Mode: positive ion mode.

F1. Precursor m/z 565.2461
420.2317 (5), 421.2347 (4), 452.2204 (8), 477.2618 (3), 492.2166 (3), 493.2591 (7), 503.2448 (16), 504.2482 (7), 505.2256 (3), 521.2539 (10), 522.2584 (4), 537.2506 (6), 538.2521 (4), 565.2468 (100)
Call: Formula candidates: C32H37O9+ (score 0.23, explains 82%). Losses from the precursor: CO to 537.2506, CO2 to 521.2539, C2H4O2 to 505.2256. RT = 542 s

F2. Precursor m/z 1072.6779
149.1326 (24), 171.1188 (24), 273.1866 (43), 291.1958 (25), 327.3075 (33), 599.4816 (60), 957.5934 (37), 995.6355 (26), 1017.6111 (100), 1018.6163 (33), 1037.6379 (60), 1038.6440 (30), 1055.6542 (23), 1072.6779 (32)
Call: Losses from the precursor: NH3 to 1055.6542, H2O + NH3 to 1037.6379. Small ions: 149.1326 C11H17+. RT = 543 s

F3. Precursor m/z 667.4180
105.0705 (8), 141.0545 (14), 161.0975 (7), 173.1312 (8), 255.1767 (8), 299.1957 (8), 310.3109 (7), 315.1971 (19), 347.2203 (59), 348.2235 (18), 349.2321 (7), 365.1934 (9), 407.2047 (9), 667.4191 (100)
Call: Small ions: 105.0705 C8H9+. RT = 544 s

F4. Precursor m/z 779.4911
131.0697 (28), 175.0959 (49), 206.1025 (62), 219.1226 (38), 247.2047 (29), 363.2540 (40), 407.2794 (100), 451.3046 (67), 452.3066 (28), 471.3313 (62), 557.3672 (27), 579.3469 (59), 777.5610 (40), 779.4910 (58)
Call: Not annotated. RT = 554 s

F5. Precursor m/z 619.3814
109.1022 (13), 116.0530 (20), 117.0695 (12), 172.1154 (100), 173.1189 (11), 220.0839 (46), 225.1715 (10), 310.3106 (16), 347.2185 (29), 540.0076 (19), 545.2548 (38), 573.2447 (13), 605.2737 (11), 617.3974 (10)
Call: Small ions: 117.0695 C9H9+, 109.1022 C8H13+. RT = 556 s

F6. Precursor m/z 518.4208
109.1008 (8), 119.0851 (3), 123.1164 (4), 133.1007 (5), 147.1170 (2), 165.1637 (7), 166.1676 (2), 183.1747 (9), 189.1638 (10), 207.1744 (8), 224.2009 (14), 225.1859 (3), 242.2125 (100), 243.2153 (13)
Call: Best ion formula, uncertain: C32H56NO4+. RT = 556 s.
Peak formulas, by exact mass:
  109.1008 C8H13+
  133.1007 C10H13+
  165.1637 C12H21+
  183.1747 C12H23O+
  189.1638 C14H21+
  207.1744 C14H23O+
  224.2009 C14H26NO+
  242.2125 C14H28NO2+

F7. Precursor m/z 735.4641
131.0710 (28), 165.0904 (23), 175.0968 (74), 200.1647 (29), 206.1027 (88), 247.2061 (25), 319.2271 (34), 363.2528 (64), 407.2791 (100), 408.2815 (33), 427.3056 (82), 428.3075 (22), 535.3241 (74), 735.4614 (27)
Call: Small ions: 131.0710 C6H11O3+. RT = 558 s

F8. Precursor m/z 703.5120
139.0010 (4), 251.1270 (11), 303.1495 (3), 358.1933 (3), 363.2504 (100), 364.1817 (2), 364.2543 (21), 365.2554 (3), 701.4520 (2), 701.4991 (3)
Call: Ion C40H72NaO8+, likely [2M+Na]+ of C20H36O4; structure open. Class: Fatty Acyls. This ion alone may not settle the call. RT = 559 s

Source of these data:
Source: Cyanobacteria
Instrument: maXis
Study: Cyanobacteria Plate 32 33 34
Repository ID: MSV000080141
